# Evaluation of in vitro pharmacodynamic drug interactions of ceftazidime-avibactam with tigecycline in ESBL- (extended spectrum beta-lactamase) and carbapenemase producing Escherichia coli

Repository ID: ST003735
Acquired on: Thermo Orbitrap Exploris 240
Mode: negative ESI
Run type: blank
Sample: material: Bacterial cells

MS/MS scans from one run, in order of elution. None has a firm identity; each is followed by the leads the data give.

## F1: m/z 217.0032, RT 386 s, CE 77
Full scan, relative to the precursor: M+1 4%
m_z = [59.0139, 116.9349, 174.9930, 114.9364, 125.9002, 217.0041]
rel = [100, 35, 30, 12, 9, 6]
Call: Losses from the precursor: C2H2O to 174.9930.

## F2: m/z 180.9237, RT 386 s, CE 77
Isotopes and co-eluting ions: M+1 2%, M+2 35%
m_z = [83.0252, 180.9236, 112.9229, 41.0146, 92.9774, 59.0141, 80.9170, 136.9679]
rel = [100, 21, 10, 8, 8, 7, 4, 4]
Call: Unassigned.

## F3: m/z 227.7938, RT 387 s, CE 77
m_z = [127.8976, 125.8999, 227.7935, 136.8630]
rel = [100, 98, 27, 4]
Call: Likely inorganic or metal-containing ion. Estimated probability 0.80.

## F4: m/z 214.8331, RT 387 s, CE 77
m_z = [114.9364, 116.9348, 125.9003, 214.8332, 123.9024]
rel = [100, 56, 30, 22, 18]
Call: Likely inorganic or metal-containing ion. Estimated probability 0.80.

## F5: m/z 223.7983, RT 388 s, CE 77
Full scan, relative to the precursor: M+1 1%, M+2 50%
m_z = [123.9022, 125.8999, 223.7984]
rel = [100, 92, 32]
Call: Likely inorganic or metal-containing ion. A better scan would help confirm this. Estimated probability 0.78.

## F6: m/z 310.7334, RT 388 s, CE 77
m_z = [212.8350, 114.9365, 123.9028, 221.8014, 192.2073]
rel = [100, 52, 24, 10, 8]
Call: Likely inorganic or metal-containing ion. Estimated probability 0.80.

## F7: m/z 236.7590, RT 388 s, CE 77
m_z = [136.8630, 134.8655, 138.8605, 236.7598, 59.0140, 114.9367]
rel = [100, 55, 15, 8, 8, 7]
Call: Likely inorganic or metal-containing ion. Estimated probability 0.80.

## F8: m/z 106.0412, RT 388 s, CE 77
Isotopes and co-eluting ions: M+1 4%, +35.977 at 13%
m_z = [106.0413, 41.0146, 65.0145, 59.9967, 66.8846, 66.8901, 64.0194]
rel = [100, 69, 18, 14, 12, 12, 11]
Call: C5H4N3-; most likely C5H5N3 as [M-H]-. No structure assigned. Estimated probability 0.87.
Peaks:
64.0194: C4H2N-
65.0145: C3HN2-
106.0413: precursor
Chance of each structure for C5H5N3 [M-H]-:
0.11 5-ethynyl-1H-imidazol-2-amine, C#Cc1cnc(N)[nH]1
0.04 CC(CC#N)=NC#N (in silico)
0.85 not listed

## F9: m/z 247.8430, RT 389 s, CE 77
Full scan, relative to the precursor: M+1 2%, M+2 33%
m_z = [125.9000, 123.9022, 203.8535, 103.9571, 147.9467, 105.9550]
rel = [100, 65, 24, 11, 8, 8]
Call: Likely inorganic or metal-containing ion. Estimated probability 0.80.

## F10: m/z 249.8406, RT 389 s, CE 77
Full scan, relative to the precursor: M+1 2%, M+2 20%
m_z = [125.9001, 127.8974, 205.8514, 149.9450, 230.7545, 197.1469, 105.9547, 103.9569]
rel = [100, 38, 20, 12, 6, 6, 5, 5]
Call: Likely inorganic or metal-containing ion. Estimated probability 0.80.

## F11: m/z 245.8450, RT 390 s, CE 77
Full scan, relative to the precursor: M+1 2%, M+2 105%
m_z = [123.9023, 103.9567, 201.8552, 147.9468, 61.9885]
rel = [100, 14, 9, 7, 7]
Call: Likely inorganic or metal-containing ion. Estimated probability 0.80.

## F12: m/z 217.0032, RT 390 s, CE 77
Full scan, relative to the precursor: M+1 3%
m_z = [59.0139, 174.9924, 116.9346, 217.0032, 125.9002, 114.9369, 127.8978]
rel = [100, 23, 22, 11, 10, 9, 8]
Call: Losses from the precursor: C2H2O to 174.9924. Ranked ion formulas (unconfirmed): C4H11O6P2- 0.15.

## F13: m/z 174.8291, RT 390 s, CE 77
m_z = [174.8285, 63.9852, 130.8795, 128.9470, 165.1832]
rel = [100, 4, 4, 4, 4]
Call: Likely inorganic or metal-containing ion. Estimated probability 0.65.

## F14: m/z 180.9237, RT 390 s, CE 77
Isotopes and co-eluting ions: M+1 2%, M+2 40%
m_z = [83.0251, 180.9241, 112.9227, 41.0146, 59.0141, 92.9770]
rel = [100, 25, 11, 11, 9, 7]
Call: No annotation.

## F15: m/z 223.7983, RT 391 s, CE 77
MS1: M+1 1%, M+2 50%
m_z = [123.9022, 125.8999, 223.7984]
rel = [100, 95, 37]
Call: Likely inorganic or metal-containing ion. A better scan would help confirm this. Estimated probability 0.78.
